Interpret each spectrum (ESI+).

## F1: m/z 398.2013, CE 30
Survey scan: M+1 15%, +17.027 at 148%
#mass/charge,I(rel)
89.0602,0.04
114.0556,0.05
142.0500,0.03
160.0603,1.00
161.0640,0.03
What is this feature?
Tentatively O=C(O)COCC(=O)NCCOCCOCCOCCOCCOCCO (C16H31NO10, [M+H]+). Likely class: Carboxylic acids and derivatives. Retention 6.7 min.
Fragment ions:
114.0556: C5H8NO2+
160.0603: C6H10NO4+
Structure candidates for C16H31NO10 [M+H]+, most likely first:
O=C(O)COCC(=O)NCCOCCOCCOCCOCCOCCO (0.63)
none of these (0.37)

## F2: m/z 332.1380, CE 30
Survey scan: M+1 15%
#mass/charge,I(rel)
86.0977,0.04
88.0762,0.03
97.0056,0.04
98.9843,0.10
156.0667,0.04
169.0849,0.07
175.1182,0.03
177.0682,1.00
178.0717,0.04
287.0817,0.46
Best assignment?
Neutral losses: C2H7N to 287.0817. Formula candidates: C11H28NO6P2+ (score 0.19, explains 69%). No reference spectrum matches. Retention 6.8 min.

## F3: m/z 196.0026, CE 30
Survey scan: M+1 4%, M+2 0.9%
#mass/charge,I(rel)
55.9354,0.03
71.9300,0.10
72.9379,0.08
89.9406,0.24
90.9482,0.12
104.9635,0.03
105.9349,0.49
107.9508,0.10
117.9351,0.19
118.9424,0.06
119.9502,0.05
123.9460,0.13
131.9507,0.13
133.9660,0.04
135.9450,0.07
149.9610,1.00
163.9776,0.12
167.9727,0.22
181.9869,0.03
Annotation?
Likely inorganic or metal-containing ion. Retention 6.8 min.

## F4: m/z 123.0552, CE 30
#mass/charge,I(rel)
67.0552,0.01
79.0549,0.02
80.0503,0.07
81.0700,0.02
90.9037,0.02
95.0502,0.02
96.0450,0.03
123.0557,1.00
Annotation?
Likely Nicotinamide, NC(=O)c1cccnc1 or a close isomer (C6H6N2O, [M+H]+). Retention 6.8 min.
Fragment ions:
67.0552: C5H7+ loss of CN2O
80.0503: C5H6N+ loss of HNCO
96.0450: C5H6NO+ loss of HCN
123.0557: C6H7N2O+ (precursor)
Structure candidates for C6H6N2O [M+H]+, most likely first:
Nicotinamide, NC(=O)c1cccnc1 (0.44)
Isonicotinamide, NC(=O)c1ccncc1 (0.05)
none of these (0.51)

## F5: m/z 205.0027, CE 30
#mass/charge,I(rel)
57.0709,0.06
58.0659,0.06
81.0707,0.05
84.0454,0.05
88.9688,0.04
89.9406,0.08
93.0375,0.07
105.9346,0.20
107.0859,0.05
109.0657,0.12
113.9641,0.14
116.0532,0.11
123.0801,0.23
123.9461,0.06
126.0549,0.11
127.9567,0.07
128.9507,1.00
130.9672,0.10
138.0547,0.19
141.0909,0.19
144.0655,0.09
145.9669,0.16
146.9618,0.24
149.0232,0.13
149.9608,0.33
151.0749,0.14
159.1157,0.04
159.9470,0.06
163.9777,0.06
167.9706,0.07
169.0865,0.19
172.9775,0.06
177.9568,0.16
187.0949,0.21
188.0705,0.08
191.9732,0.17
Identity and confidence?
Probably not a sample metabolite as such: iron adduct ion, FeC5H11NO4+. Retention 6.8 min.

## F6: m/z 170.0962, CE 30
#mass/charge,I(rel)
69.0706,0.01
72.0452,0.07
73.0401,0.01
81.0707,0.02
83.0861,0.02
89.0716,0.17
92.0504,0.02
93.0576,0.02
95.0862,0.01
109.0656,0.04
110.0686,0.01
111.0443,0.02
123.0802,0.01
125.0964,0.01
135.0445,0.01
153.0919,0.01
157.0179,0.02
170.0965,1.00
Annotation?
Composition C12H12N+; not identified further. Retention 6.8 min.

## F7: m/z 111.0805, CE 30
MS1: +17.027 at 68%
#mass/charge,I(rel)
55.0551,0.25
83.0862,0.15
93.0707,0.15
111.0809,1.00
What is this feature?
C7H11O+; most likely C7H10O as [M+H]+. No structure assigned. Retention 6.8 min.
Fragment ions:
55.0551: C4H7+ loss of C3H4O
83.0862: C6H11+ loss of CO
93.0707: C7H9+ loss of H2O
111.0809: C7H11O+ (precursor)
Structure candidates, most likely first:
Cyclohexanecarboxylic acid, O=C(O)C1CCCCC1 as [M+H-H2O]+ (0.17)
2-methylhexa-2,4-dienal, CC=CC=C(C)C=O as [M+H]+ (0.04)
none of these (0.79)

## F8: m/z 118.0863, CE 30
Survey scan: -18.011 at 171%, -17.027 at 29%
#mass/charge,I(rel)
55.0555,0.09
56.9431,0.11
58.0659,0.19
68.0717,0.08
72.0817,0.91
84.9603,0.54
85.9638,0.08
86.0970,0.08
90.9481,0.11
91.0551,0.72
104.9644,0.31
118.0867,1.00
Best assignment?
Composition C5H12NO2+; not identified further. Retention 6.8 min.

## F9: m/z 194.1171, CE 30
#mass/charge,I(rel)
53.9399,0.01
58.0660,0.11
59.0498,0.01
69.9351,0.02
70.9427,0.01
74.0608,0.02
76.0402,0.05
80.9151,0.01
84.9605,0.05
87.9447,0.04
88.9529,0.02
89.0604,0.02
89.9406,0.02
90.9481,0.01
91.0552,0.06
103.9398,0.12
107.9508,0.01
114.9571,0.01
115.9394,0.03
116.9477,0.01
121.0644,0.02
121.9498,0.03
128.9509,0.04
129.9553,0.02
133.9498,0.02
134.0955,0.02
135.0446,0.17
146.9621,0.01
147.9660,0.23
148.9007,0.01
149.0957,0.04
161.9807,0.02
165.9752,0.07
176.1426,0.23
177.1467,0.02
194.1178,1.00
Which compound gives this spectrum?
Composition C11H16NO2+; not identified further. A better scan would help confirm this. Retention 6.8 min.

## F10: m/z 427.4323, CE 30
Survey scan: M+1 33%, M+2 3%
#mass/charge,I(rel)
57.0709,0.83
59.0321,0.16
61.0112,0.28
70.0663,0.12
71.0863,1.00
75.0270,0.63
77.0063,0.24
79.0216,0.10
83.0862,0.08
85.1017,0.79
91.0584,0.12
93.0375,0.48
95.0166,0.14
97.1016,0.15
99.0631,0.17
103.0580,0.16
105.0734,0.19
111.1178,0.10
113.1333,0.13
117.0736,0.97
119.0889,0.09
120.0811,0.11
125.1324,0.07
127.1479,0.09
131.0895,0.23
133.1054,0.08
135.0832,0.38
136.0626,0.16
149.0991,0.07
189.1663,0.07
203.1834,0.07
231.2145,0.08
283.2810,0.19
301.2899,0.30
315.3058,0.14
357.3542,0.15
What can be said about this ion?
By mass alone: 125.1324 C9H17+, 120.0811 C8H10N+, 113.1333 C8H17+, 111.1178 C8H15+, 97.1016 C7H13+, 85.1017 C6H13+, 83.0862 C6H11+, 71.0863 C5H11+. No formula scored well. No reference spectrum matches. Retention 6.8 min.

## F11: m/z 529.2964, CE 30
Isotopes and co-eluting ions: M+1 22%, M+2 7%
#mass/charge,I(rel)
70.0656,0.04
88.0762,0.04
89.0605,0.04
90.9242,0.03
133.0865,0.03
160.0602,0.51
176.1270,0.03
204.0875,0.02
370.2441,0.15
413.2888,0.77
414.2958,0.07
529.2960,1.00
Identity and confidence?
Best ion formula, uncertain: C22H45N2O12+. Retention 6.8 min.

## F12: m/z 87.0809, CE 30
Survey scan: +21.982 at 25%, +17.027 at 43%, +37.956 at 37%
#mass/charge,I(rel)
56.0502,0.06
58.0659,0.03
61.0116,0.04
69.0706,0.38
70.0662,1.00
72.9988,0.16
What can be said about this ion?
Neutral losses: H2O to 69.0706. By mass alone: 69.0706 C5H9+, 56.0502 C3H6N+. No formula scored well. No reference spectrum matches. Retention 6.8 min.

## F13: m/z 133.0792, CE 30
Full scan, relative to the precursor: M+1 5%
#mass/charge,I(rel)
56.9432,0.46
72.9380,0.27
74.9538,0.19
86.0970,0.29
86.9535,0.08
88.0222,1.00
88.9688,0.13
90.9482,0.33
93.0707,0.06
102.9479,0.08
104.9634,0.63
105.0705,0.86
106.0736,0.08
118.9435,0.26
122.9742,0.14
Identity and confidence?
Best ion formula, uncertain: C5H13N2S+. Much of the strong signal is not assigned to this ion. Retention 6.8 min.

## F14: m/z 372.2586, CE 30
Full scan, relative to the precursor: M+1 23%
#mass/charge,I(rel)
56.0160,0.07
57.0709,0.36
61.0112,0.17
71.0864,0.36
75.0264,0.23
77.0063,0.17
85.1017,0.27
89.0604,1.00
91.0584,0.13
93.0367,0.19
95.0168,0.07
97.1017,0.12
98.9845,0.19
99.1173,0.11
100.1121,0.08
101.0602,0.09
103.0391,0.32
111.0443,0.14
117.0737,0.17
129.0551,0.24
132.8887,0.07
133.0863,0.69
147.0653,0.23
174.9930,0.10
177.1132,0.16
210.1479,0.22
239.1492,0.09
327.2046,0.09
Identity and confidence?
Best ion formula, uncertain: C16H38NO8+. The call may need more than this one scan. Retention 6.9 min.
Fragment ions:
57.0709: C4H9+
71.0864: C5H11+
85.1017: C6H13+
89.0604: C4H9O2+
97.1017: C7H13+
99.1173: C7H15+
101.0602: C5H9O2+
103.0391: C4H7O3+
111.0443: C6H7O2+
129.0551: C6H9O3+
133.0863: C6H13O3+
147.0653: C6H11O4+
177.1132: C8H17O4+
239.1492: C10H23O6+
Structure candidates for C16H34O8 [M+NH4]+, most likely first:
CCOCCOCCOCCOCCOCCOCCOCCO (0.45)
none of these (0.55)

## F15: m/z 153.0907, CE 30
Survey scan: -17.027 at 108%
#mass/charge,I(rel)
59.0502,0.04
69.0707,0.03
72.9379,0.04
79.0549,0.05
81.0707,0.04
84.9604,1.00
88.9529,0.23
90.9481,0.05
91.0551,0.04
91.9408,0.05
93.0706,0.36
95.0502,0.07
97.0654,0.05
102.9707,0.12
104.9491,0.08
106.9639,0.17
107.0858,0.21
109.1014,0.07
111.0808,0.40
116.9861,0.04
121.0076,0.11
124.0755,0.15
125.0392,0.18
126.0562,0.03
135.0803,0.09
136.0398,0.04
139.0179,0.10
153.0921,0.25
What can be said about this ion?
C9H13O2+; most likely C9H12O2 as [M+H]+. No structure assigned. Much of the strong signal is not assigned to this ion. Retention 6.9 min.

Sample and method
Organism or sample type: Homo sapiens
Mass spectrometer: Agilent 6545 QTOF
Sample metadata: strain: MDA-MB-231; material: breast cancer cells; genotype: control (empty vector); extract: 80% methanol; chromatography: Reversed phase; Agilent InfityLab Poroshell 120 SB-C18 (100 x 2.1mm, 2.7um)
Data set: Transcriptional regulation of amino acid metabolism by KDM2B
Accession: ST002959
